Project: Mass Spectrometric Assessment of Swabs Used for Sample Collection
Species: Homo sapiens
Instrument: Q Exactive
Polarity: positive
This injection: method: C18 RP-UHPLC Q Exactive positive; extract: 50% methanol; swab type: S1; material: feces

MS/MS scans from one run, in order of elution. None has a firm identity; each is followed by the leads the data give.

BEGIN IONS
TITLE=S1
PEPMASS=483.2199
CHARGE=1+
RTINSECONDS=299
483.219 100 C22H36NaO10+ (precursor)
89.060 45 C4H9O2+
423.199 41 C20H32NaO8+ (loss of C2H4O2)
363.179 40 C18H28NaO6+
303.157 38 C16H24NaO4+
243.135 20 C14H20NaO2+
79.054 18 C6H7+
93.070 17 C7H9+
221.154 16 C14H21O2+
161.133 16 C12H17+
105.070 15 C8H9+
133.086 15
87.044 14 C4H7O2+
119.086 14 C9H11+
END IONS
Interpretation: Ion formula probably C22H36NaO10+. Confidence 0.59.

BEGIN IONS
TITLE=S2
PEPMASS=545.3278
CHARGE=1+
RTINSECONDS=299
545.331 100 C26H50NaO10+ (precursor)
89.060 44 C4H9O2+
133.086 19
81.070 13 C6H9+
87.044 12 C4H7O2+
79.054 11 C6H7+
83.049 10 C5H7O+
185.132 10 C14H17+
81.034 9 C5H5O+
73.029 9 C3H5O2+
105.070 8 C8H9+
95.049 8 C6H7O+
67.055 7 C5H7+
129.070 7 C10H9+
END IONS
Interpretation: Ion C26H50NaO10+, likely [M+Na]+ of C26H50O10; structure open. Another ion of the same compound would help confirm this. Confidence 0.74.

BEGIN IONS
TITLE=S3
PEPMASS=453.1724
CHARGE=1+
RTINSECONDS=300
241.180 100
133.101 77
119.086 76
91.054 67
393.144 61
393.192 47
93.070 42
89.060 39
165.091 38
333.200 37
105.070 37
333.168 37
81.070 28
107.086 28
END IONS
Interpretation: Tentative formulas, best first: C20H30NaO10+ 0.17. Low-mass fragments fit 165.091 C10H13O2+, 119.086 C9H11+, 107.086 C8H11+, 105.070 C8H9+, 93.070 C7H9+, 91.054 C7H7+, 89.060 C4H9O2+, 81.070 C6H9+. Possible markers: 91.054 (benzyl or tropylium), 89.060 (polyethylene glycol unit).

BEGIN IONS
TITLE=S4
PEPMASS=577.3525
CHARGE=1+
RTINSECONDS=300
89.060 100 C4H9O2+
133.086 51
81.034 46 C5H5O+
83.049 42 C5H7O+
87.044 40 C4H7O2+
79.055 36 C6H7+
81.070 32 C6H9+
95.049 30 C6H7O+
93.070 30 C7H9+
95.085 29 C7H11+
131.085 28 C10H11+
91.054 28 C7H7+
73.029 25 C3H5O2+
105.070 24 C8H9+
END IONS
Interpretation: Ion formula probably C27H54NaO11+. Confidence 0.68.
Possible structures for C27H54O11 [M+Na]+ (probability): 43% CCCCCCCCOCCOCCOCCOCCOCCOCCOCCOCCOCCC(=O)O; 57% other

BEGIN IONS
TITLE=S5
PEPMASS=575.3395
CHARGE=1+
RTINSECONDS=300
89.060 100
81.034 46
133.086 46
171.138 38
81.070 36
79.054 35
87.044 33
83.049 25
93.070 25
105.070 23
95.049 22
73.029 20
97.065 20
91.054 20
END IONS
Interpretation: Low-mass fragments fit 171.138 C10H19O2+, 105.070 C8H9+, 97.065 C6H9O+, 95.049 C6H7O+, 93.070 C7H9+, 91.054 C7H7+, 89.060 C4H9O2+, 87.044 C4H7O2+, 83.049 C5H7O+, 81.070 C6H9+, 81.034 C5H5O+, 79.054 C6H7+, 73.029 C3H5O2+. Possible markers: 91.054 (benzyl or tropylium), 89.060 (polyethylene glycol unit).

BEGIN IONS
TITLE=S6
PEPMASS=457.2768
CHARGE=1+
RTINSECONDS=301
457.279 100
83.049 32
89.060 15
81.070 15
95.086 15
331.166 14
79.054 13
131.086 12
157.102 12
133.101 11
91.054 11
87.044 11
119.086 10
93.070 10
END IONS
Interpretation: Tentative formulas, best first: C22H42NaO8+ 0.16. Low-mass fragments fit 157.102 C12H13+, 131.086 C10H11+, 119.086 C9H11+, 95.086 C7H11+, 93.070 C7H9+, 91.054 C7H7+, 89.060 C4H9O2+, 87.044 C4H7O2+, 83.049 C5H7O+, 81.070 C6H9+, 79.054 C6H7+. Possible markers: 91.054 (benzyl or tropylium), 89.060 (polyethylene glycol unit).

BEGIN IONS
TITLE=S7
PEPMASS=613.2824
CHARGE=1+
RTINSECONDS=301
89.060 100 C4H9O2+
71.049 66 C4H7O+
79.054 56 C6H7+
81.034 55 C5H5O+
91.054 48 C7H7+
93.070 44 C7H9+
81.070 43 C6H9+
83.049 43 C5H7O+
133.086 43
105.070 40 C8H9+
95.086 39 C7H11+
131.086 34 C10H11+
119.086 34 C9H11+
97.065 34 C6H9O+
END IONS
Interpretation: Ion formula probably C26H49N2O10S2+. This spectrum alone may not be enough to confirm it. Confidence 0.59.

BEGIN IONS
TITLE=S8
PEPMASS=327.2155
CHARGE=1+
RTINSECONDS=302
89.060 100
99.080 56 C6H11O+
133.086 51
81.070 43 C6H9+
71.049 24 C4H7O+
133.101 13
107.085 12 C8H11+
121.101 11 C9H13+
95.085 11 C7H11+
147.117 11 C11H15+
119.085 10 C9H11+
93.070 10 C7H9+
105.070 9 C8H9+
109.101 9 C8H13+
END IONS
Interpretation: Ion C18H31O5+, likely [M+H]+ of C18H30O5; structure open. Confidence 0.71.
